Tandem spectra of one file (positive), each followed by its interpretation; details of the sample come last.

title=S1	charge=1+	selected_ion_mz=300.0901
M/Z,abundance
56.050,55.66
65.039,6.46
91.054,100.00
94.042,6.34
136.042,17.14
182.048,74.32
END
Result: Fragments with one fitting formula: 91.054 C7H7+, 65.039 C5H5+, 56.050 C3H6N+. Often a marker: 91.054 (benzyl or tropylium); isomers are possible. No confident formula. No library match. RT 4.1 min.

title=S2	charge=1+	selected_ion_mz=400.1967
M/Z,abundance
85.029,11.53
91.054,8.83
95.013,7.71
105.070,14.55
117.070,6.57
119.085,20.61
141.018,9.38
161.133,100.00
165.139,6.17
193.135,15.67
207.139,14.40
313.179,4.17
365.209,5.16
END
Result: Fragments with one fitting formula: 165.139 C10H17N2+, 119.085 C9H11+, 117.070 C9H9+, 105.070 C8H9+, 95.013 C5H3O2+, 91.054 C7H7+, 85.029 C4H5O2+. No confident formula. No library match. RT 4.1 min.

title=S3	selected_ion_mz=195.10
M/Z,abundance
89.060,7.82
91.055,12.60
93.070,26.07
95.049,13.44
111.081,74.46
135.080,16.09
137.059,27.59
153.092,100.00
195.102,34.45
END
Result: Fragments with one fitting formula: 111.081 C7H11O+, 95.049 C6H7O+, 93.070 C7H9+, 91.055 C7H7+, 89.060 C4H9O2+. No confident formula. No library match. RT 4.1 min.

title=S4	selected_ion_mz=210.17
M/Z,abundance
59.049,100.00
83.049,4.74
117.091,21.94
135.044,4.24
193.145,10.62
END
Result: No confident formula. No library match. RT 4.2 min.

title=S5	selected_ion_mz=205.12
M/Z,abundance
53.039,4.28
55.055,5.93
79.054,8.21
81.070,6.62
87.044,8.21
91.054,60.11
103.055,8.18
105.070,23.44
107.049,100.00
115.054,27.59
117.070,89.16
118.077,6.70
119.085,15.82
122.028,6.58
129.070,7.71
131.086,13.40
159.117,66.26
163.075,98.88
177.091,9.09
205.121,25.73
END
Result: Fragments with one fitting formula: 129.070 C10H9+, 107.049 C7H7O+, 87.044 C4H7O2+, 81.070 C6H9+, 79.054 C6H7+, 55.055 C4H7+. No confident formula. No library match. RT 4.2 min.

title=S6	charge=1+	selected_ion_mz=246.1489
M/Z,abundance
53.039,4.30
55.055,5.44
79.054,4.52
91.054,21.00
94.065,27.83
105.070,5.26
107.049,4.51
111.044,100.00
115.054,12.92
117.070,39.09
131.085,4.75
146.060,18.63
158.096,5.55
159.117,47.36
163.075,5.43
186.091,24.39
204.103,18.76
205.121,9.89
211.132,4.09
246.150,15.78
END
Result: Fragments with one fitting formula: 159.117 C12H15+, 158.096 C11H12N+, 117.070 C9H9+, 115.054 C9H7+, 111.044 C6H7O2+, 105.070 C8H9+, 94.065 C6H8N+, 91.054 C7H7+, 55.055 C4H7+. Often a marker: 91.054 (benzyl or tropylium); isomers are possible. No confident formula. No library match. RT 4.2 min.

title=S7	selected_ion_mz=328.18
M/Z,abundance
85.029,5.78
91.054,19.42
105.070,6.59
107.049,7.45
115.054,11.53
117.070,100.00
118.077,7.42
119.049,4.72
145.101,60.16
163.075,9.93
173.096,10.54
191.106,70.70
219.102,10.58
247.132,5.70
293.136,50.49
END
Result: Fragments with one fitting formula: 117.070 C9H9+, 115.054 C9H7+, 107.049 C7H7O+, 105.070 C8H9+, 91.054 C7H7+, 85.029 C4H5O2+. Often a marker: 91.054 (benzyl or tropylium); isomers are possible. No confident formula. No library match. RT 4.2 min.

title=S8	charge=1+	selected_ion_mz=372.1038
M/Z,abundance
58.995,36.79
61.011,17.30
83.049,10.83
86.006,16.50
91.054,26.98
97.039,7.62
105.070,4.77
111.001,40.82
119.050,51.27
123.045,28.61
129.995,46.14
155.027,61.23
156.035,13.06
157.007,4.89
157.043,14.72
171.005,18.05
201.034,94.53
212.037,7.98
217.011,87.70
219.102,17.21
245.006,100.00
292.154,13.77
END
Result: Fragments with one fitting formula: 123.045 C7H7O2+, 97.039 C4H5N2O+, 91.054 C7H7+, 83.049 C5H7O+. Often a marker: 91.054 (benzyl or tropylium); isomers are possible. No confident formula. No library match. RT 4.2 min.

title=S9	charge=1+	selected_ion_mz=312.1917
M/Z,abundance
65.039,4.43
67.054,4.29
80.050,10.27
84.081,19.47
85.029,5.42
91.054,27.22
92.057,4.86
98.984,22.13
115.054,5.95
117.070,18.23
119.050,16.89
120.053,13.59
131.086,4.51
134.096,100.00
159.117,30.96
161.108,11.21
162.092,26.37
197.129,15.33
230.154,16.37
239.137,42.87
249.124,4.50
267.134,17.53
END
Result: Fragments with one fitting formula: 159.117 C12H15+, 134.096 C9H12N+, 117.070 C9H9+, 115.054 C9H7+, 91.054 C7H7+, 85.029 C4H5O2+, 84.081 C5H10N+, 80.050 C5H6N+. Often a marker: 91.054 (benzyl or tropylium), 84.081 (lysine or pipecolate immonium); isomers are possible. No confident formula. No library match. RT 4.2 min.

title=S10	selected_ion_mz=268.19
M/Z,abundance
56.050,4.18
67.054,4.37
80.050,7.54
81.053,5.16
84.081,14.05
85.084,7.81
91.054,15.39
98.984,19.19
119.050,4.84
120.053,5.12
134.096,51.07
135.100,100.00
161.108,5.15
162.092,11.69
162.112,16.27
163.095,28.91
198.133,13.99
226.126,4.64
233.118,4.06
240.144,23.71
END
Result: Fragments with one fitting formula: 134.096 C9H12N+, 91.054 C7H7+, 84.081 C5H10N+, 80.050 C5H6N+. Often a marker: 91.054 (benzyl or tropylium); isomers are possible. No confident formula. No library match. RT 4.2 min.

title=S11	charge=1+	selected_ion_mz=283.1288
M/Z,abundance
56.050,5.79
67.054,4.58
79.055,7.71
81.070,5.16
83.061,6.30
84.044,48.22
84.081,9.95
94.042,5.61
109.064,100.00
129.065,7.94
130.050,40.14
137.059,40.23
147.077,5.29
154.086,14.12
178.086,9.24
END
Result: Fragments with one fitting formula: 154.086 C8H12NO2+, 147.077 C5H11N2O3+, 130.050 C5H8NO3+, 109.064 C7H9O+, 84.081 C5H10N+, 84.044 C4H6NO+, 83.061 C4H7N2+, 81.070 C6H9+, 79.055 C6H7+, 56.050 C3H6N+. Often a marker: 84.044 (glutamate or glutamine fragment); isomers are possible. No confident formula. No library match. RT 4.2 min.

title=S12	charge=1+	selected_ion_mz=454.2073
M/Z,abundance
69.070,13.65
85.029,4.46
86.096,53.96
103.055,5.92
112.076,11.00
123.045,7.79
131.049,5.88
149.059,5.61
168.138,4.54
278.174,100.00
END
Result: Fragments with one fitting formula: 112.076 C6H10NO+, 86.096 C5H12N+, 69.070 C5H9+. Often a marker: 86.096 (leucine or isoleucine immonium); isomers are possible. No confident formula. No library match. RT 4.2 min.

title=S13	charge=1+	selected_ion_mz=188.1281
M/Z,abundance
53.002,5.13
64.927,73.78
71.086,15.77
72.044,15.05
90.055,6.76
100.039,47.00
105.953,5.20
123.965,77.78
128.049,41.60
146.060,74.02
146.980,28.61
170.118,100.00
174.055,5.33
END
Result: Fragments with one fitting formula: 170.118 C9H16NO2+, 100.039 C4H6NO2+, 90.055 C3H8NO2+, 72.044 C3H6NO+, 71.086 C5H11+. No confident formula. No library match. RT 4.2 min.

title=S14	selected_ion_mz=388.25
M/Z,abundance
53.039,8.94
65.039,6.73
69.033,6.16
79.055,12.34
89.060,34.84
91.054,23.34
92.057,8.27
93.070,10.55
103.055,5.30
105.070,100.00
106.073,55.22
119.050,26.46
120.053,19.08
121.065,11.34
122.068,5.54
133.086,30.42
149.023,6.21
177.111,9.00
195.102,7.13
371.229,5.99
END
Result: Fragments with one fitting formula: 149.023 C8H5O3+, 133.086 C6H13O3+, 121.065 C8H9O+, 105.070 C8H9+, 103.055 C8H7+, 93.070 C7H9+, 91.054 C7H7+, 89.060 C4H9O2+, 79.055 C6H7+, 69.033 C4H5O+, 65.039 C5H5+, 53.039 C4H5+. Often a marker: 133.086 (polyethylene glycol unit), 91.054 (benzyl or tropylium), 89.060 (polyethylene glycol unit); isomers are possible. No confident formula. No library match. RT 4.2 min.

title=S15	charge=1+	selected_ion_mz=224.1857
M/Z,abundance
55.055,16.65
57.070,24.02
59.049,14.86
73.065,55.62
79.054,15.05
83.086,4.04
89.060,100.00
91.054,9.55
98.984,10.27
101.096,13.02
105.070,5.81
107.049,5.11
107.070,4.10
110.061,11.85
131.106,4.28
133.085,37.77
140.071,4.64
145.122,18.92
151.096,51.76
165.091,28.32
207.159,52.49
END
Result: No confident formula. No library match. RT 4.2 min.

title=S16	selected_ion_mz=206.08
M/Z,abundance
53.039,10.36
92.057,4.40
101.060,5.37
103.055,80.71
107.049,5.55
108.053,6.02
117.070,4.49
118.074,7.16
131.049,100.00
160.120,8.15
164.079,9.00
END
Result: Fragments with one fitting formula: 107.049 C7H7O+, 103.055 C8H7+, 101.060 C5H9O2+, 53.039 C4H5+. No confident formula. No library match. RT 4.2 min.

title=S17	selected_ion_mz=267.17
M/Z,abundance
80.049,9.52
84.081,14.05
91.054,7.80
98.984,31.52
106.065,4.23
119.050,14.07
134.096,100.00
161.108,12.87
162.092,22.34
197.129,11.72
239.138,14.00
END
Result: Fragments with one fitting formula: 134.096 C9H12N+, 91.054 C7H7+, 84.081 C5H10N+, 80.049 C5H6N+. No confident formula. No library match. RT 4.2 min.

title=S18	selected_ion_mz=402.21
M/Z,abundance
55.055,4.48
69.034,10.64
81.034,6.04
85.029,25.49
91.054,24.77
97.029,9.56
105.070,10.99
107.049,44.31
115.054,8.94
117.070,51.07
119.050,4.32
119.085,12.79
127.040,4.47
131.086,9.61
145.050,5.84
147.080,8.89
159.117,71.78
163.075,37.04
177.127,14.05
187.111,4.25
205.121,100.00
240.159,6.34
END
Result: Fragments with one fitting formula: 147.080 C10H11O+, 145.050 C6H9O4+, 131.086 C10H11+, 119.085 C9H11+, 117.070 C9H9+, 115.054 C9H7+, 107.049 C7H7O+, 105.070 C8H9+, 97.029 C5H5O2+, 91.054 C7H7+, 85.029 C4H5O2+, 81.034 C5H5O+, 69.034 C4H5O+. Often a marker: 91.054 (benzyl or tropylium); isomers are possible. No confident formula. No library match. RT 4.3 min.

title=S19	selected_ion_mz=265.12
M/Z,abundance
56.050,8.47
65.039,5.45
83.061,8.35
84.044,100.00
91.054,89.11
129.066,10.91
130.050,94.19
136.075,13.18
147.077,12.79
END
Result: Fragments with one fitting formula: 147.077 C5H11N2O3+, 136.075 C8H10NO+, 130.050 C5H8NO3+, 129.066 C5H9N2O2+, 91.054 C7H7+, 84.044 C4H6NO+, 83.061 C4H7N2+, 65.039 C5H5+, 56.050 C3H6N+. Often a marker: 91.054 (benzyl or tropylium), 84.044 (glutamate or glutamine fragment); isomers are possible. No confident formula. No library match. RT 4.3 min.

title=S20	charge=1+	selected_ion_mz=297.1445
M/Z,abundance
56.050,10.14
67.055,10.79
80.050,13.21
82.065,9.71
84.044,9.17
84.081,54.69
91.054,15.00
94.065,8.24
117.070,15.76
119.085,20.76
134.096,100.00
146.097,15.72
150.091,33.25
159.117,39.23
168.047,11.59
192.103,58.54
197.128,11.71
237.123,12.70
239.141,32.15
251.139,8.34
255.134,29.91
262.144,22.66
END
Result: Fragments with one fitting formula: 150.091 C9H12NO+, 146.097 C10H12N+, 134.096 C9H12N+, 119.085 C9H11+, 117.070 C9H9+, 94.065 C6H8N+, 91.054 C7H7+, 84.081 C5H10N+, 84.044 C4H6NO+, 82.065 C5H8N+, 80.050 C5H6N+, 67.055 C5H7+, 56.050 C3H6N+. Often a marker: 91.054 (benzyl or tropylium), 84.081 (lysine or pipecolate immonium); isomers are possible. No confident formula. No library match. RT 4.3 min.

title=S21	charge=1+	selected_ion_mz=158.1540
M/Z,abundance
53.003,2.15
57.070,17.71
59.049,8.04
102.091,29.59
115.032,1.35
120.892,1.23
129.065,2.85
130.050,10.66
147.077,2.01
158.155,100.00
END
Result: Fragments with one fitting formula: 102.091 C5H12NO+, 59.049 C3H7O+, 57.070 C4H9+. No confident formula. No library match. RT 4.3 min.

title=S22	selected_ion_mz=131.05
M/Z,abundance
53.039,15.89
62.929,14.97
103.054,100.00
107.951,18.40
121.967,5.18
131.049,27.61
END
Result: Fragments with one fitting formula: 103.054 C8H7+, 53.039 C4H5+. No confident formula. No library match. RT 4.3 min.

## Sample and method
Sample origin: Homo sapiens
Instrument: Q Exactive
Material: urine
Extract: chloroform/methanol/water (1:3:1)
Clinical group: resistant hypertension patients
Smoking: ExSmoker
Method: pHILIC, Q Exactive, positive mode MS/MS
Project: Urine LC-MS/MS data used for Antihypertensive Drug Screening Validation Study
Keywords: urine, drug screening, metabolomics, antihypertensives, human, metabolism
